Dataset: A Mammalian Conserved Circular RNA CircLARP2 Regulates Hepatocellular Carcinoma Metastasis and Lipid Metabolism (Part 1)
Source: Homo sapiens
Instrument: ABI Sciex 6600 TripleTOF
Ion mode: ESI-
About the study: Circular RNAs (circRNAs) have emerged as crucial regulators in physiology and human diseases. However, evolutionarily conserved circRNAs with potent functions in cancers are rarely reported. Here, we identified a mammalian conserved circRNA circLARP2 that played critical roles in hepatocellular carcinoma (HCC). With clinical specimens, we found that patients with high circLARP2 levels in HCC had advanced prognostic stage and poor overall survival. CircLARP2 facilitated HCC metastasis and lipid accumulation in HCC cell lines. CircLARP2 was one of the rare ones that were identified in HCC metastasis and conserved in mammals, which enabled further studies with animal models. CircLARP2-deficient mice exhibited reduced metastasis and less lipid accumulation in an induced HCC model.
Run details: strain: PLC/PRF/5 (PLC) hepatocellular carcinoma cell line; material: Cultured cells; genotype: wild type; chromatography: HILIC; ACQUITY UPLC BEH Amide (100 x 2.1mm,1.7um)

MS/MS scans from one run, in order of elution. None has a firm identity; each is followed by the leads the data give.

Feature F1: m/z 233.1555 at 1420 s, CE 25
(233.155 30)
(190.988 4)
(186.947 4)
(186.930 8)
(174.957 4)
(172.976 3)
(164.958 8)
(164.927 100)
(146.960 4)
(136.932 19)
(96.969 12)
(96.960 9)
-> Likely inorganic or metal-containing ion. The spectrum may be mixed.

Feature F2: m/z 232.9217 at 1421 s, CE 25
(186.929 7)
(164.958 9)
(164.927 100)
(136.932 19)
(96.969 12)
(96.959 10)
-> Likely inorganic or metal-containing ion. The spectrum may be mixed.

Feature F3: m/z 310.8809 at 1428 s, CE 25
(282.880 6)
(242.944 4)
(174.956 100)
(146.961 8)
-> Likely inorganic or metal-containing ion. The spectrum may be mixed.

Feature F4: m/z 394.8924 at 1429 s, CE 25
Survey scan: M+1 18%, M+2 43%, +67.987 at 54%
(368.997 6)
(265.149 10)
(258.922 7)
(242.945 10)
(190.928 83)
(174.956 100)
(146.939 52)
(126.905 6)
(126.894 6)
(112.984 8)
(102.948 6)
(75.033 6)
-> Likely inorganic or metal-containing ion.

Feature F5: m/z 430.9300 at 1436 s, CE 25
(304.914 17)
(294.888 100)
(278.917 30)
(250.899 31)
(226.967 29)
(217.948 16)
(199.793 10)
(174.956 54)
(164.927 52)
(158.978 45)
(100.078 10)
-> Likely inorganic or metal-containing ion. The spectrum may be mixed.

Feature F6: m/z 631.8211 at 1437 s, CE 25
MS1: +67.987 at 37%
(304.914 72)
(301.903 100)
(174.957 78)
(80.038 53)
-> Likely inorganic or metal-containing ion.

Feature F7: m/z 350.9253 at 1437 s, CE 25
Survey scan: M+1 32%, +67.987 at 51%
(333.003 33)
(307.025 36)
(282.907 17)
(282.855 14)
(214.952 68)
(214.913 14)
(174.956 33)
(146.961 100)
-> Likely inorganic or metal-containing ion.
